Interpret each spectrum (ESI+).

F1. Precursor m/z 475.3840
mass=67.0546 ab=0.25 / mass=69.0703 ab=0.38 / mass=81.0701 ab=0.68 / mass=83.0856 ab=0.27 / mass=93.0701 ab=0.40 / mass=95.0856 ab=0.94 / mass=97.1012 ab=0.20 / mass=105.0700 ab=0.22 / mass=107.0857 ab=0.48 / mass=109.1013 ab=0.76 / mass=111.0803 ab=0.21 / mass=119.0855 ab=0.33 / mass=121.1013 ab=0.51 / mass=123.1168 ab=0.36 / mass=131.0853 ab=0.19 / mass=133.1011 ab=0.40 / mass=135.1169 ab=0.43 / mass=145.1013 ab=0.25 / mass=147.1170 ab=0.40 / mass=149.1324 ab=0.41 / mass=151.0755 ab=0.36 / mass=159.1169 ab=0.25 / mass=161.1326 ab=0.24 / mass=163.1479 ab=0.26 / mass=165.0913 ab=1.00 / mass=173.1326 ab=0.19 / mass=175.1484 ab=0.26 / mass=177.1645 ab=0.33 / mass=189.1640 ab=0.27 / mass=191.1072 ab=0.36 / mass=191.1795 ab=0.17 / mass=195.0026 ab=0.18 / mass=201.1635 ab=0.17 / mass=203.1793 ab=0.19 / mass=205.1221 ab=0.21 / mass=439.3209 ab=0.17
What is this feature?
Small ions: 173.1326 C13H17+, 163.1479 C12H19+, 161.1326 C12H17+, 159.1169 C12H15+, 149.1324 C11H17+, 147.1170 C11H15+, 145.1013 C11H13+, 135.1169 C10H15+, 131.0853 C10H11+, 123.1168 C9H15+, 119.0855 C9H11+, 109.1013 C8H13+, 107.0857 C8H11+, 105.0700 C8H9+, 97.1012 C7H13+, 95.0856 C7H11+, 93.0701 C7H9+, 83.0856 C6H11+, 81.0701 C6H9+, 69.0703 C5H9+, 67.0546 C5H7+. Formula candidates: C24H51N4O5+ (score 0.11, explains 100%). RT 310 s.

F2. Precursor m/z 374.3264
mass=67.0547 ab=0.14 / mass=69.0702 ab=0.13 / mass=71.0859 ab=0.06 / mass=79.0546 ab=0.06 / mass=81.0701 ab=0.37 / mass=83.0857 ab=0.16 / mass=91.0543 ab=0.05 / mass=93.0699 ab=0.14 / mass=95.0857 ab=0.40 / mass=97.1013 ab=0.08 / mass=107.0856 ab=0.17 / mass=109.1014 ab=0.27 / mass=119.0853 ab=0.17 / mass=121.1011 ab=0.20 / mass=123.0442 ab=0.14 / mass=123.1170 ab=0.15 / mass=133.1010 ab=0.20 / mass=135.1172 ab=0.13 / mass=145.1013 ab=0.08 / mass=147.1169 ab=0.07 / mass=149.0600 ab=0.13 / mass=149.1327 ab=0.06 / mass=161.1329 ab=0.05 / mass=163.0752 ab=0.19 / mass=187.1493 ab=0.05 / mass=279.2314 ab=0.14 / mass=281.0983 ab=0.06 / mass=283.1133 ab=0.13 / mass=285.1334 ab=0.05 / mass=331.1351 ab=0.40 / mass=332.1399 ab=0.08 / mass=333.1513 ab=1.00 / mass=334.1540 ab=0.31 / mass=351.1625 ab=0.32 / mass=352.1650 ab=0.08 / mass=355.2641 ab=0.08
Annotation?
Small ions: 161.1329 C12H17+, 149.1327 C11H17+, 147.1169 C11H15+, 145.1013 C11H13+, 135.1172 C10H15+, 123.1170 C9H15+, 119.0853 C9H11+, 109.1014 C8H13+, 107.0856 C8H11+, 97.1013 C7H13+, 95.0857 C7H11+, 93.0699 C7H9+, 83.0857 C6H11+, 81.0701 C6H9+, 79.0546 C6H7+, 71.0859 C5H11+, 69.0702 C5H9+, 67.0547 C5H7+. RT 311 s.

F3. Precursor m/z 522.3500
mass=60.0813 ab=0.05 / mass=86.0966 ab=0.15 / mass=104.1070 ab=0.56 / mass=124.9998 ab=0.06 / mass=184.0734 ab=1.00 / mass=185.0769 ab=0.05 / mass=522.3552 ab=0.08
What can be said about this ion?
Small ions: 104.1070 C5H14NO+, 86.0966 C5H12N+. RT 311 s.

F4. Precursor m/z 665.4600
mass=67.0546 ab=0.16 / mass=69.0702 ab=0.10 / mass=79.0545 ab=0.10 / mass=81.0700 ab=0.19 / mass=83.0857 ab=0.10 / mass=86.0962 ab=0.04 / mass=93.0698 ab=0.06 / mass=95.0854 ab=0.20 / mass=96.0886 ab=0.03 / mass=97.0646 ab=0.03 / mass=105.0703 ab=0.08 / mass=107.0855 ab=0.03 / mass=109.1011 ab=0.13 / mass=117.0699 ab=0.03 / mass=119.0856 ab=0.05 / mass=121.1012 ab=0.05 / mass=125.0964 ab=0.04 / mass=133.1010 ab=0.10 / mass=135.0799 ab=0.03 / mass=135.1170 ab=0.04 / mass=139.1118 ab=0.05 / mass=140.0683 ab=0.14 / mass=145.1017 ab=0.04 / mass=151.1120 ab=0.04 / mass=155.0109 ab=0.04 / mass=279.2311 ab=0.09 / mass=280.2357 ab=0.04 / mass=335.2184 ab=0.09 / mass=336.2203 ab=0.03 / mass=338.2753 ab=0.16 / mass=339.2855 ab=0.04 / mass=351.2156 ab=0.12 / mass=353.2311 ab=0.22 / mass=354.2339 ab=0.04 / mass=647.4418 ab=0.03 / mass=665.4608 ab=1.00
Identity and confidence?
Small ions: 145.1017 C11H13+, 135.1170 C10H15+, 119.0856 C9H11+, 117.0699 C9H9+, 109.1011 C8H13+, 107.0855 C8H11+, 105.0703 C8H9+, 95.0854 C7H11+, 93.0698 C7H9+, 86.0962 C5H12N+, 83.0857 C6H11+, 81.0700 C6H9+, 79.0545 C6H7+, 69.0702 C5H9+, 67.0546 C5H7+. RT 312 s.

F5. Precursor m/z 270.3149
mass=55.0548 ab=0.03 assignment=C4H7+ / mass=57.0704 ab=0.40 assignment=C4H9+ / mass=67.0546 ab=0.04 / mass=69.0702 ab=0.12 assignment=C5H9+ / mass=71.0495 ab=0.03 / mass=71.0859 ab=0.32 assignment=C5H11+ (C13H29N lost) / mass=79.0544 ab=0.03 / mass=81.0702 ab=0.12 / mass=83.0857 ab=0.08 assignment=C6H11+ (C12H29N lost) / mass=85.0649 ab=0.04 / mass=85.1013 ab=0.18 assignment=C6H13+ (C12H27N lost) / mass=93.0701 ab=0.04 / mass=95.0856 ab=0.14 / mass=97.1012 ab=0.08 assignment=C7H13+ (C11H27N lost) / mass=99.0806 ab=0.05 / mass=107.0856 ab=0.06 / mass=109.1012 ab=0.11 / mass=111.1169 ab=0.03 assignment=C8H15+ (C10H25N lost) / mass=119.0855 ab=0.05 / mass=121.1012 ab=0.09 / mass=123.1169 ab=0.07 / mass=133.1010 ab=0.03 / mass=135.1169 ab=0.07 / mass=137.1324 ab=0.03 / mass=147.1164 ab=0.04 / mass=149.1326 ab=0.04 / mass=151.1481 ab=0.03 / mass=161.1327 ab=0.05 / mass=217.1948 ab=0.06 / mass=270.3153 ab=1.00 assignment=C18H40N+ (precursor)
What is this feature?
Tentative composition C18H40N+. Confidence 0.85. RT 312 s.

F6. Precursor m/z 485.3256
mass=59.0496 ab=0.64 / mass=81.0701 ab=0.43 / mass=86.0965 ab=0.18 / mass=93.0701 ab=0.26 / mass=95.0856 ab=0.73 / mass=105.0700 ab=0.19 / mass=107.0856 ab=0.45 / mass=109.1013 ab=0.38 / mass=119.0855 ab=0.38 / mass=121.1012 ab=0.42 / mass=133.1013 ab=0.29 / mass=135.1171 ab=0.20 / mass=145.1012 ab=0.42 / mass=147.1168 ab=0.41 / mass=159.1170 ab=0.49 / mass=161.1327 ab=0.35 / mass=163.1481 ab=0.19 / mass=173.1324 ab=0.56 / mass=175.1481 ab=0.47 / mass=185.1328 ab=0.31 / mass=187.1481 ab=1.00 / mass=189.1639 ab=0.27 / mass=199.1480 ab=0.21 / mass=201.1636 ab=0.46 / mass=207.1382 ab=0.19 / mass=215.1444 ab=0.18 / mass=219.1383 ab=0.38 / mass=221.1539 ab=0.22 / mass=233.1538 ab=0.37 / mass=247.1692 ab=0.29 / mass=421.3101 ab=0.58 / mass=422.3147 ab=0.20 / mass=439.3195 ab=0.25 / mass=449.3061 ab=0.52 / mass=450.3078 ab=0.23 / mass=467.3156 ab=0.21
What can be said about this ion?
Precursor loses H2O to 467.3156, 2 H2O to 449.3061, CH2O2 to 439.3195, CH2O2 + H2O to 421.3101. Small ions: 173.1324 C13H17+, 163.1481 C12H19+, 161.1327 C12H17+, 159.1170 C12H15+, 147.1168 C11H15+, 145.1012 C11H13+, 135.1171 C10H15+, 119.0855 C9H11+, 109.1013 C8H13+, 107.0856 C8H11+, 105.0700 C8H9+, 95.0856 C7H11+, 93.0701 C7H9+, 86.0965 C5H12N+, 81.0701 C6H9+, 59.0496 C3H7O+. RT 312 s.

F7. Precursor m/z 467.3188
mass=67.0546 ab=0.14 assignment=C5H7+ / mass=69.0703 ab=0.12 assignment=C5H9+ / mass=81.0701 ab=0.30 assignment=C6H9+ / mass=93.0699 ab=0.13 assignment=C7H9+ / mass=95.0856 ab=0.47 assignment=C7H11+ / mass=97.0649 ab=0.20 assignment=C6H9O+ / mass=98.9842 ab=0.56 / mass=105.0699 ab=0.15 assignment=C8H9+ / mass=107.0856 ab=0.20 assignment=C8H11+ / mass=109.1012 ab=0.26 assignment=C8H13+ / mass=119.0856 ab=0.19 assignment=C9H11+ / mass=121.1011 ab=0.20 / mass=123.1168 ab=0.13 assignment=C9H15+ / mass=133.1013 ab=0.20 / mass=135.1171 ab=0.13 assignment=C10H15+ / mass=145.1010 ab=0.12 assignment=C11H13+ / mass=147.1167 ab=0.19 assignment=C11H15+ / mass=149.1326 ab=0.14 assignment=C11H17+ / mass=155.0105 ab=1.00 / mass=159.1167 ab=0.17 assignment=C12H15+ / mass=161.1324 ab=0.23 assignment=C12H17+ / mass=173.0211 ab=0.23 / mass=173.1327 ab=0.16 assignment=C13H17+ / mass=175.1482 ab=0.28 assignment=C13H19+ / mass=177.1638 ab=0.19 assignment=C13H21+ / mass=187.1481 ab=0.27 assignment=C14H19+ / mass=189.1638 ab=0.34 assignment=C14H21+ / mass=193.1587 ab=0.24 assignment=C13H21O+ / mass=201.1639 ab=0.23 assignment=C15H21+ / mass=205.1589 ab=0.59 assignment=C14H21O+ / mass=207.1743 ab=0.17 assignment=C14H23O+ / mass=215.1795 ab=0.13 assignment=C16H23+ / mass=219.1741 ab=0.13 assignment=C15H23O+ / mass=233.1900 ab=0.16 assignment=C16H25O+ / mass=409.3466 ab=0.15 / mass=427.3567 ab=0.16
What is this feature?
Tentative composition C30H43O4+. A better scan would help confirm this. Confidence 0.88. RT 313 s.

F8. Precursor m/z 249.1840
mass=57.0704 ab=0.15 assignment=C4H9+ (C12H16O2 lost) / mass=67.0546 ab=0.02 assignment=C5H7+ (C11H18O2 lost) / mass=79.0544 ab=0.03 assignment=C6H7+ (C10H18O2 lost) / mass=81.0701 ab=0.06 assignment=C6H9+ (C10H16O2 lost) / mass=87.0441 ab=0.03 assignment=C4H7O2+ (C12H18 lost) / mass=93.0701 ab=0.03 assignment=C7H9+ (C9H16O2 lost) / mass=95.0856 ab=0.05 assignment=C7H11+ (C9H14O2 lost) / mass=98.9842 ab=0.03 / mass=105.0699 ab=0.02 assignment=C8H9+ (C8H16O2 lost) / mass=107.0855 ab=0.04 assignment=C8H11+ (C8H14O2 lost) / mass=109.1010 ab=0.03 assignment=C8H13+ (C8H12O2 lost) / mass=119.0852 ab=0.03 assignment=C9H11+ (C7H14O2 lost) / mass=121.1010 ab=0.03 / mass=124.0871 ab=0.18 / mass=125.0905 ab=0.09 / mass=133.1008 ab=0.03 / mass=137.0598 ab=0.07 assignment=C8H9O2+ (C8H16 lost) / mass=147.1169 ab=0.03 assignment=C11H15+ (C5H10O2 lost) / mass=189.1638 ab=0.05 assignment=C14H21+ (C2H4O2 lost) / mass=190.0977 ab=0.03 / mass=193.1223 ab=0.54 assignment=C12H17O2+ (C4H8 lost) / mass=194.1261 ab=0.08 / mass=231.1740 ab=0.03 assignment=C16H23O+ (H2O lost) / mass=249.1849 ab=1.00 assignment=C16H25O2+ (precursor)
What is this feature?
Tentatively 3',5'-Bis(tert-butyl)-4'-hydroxyacetophenone, CC(=O)c1cc(C(C)(C)C)c(O)c(C(C)(C)C)c1 (C16H24O2, [M+H]+). Confidence 0.68. RT 313 s.
Candidates for C16H24O2 [M+H]+, with the chance of each: 3',5'-Bis(tert-butyl)-4'-hydroxyacetophenone, CC(=O)c1cc(C(C)(C)C)c(O)c(C(C)(C)C)c1 68% | methyl 3,5-ditert-butylbenzoate, COC(=O)c1cc(C(C)(C)C)cc(C(C)(C)C)c1 6% | 3,5-ditert-butyl-2-methoxybenzaldehyde, COc1c(C=O)cc(C(C)(C)C)cc1C(C)(C)C 4% | not listed 22%

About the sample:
Sample origin: Mus musculus
Instrument: Q Exactive
Preparation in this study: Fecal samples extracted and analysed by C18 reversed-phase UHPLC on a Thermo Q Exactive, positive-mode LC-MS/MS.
Sample: time: day 4 of sleep disruption; latitude and longitude as deposited: 42.06 N, 87.67 W; treatment: sleep disruption; material: feces; strain: C57BL/6N; medium: regular chow diet; method: C18 RP UHPLC, Q Exactive, positive mode
Data set: ONR MouseStudy
Tags: Sleep Disruption
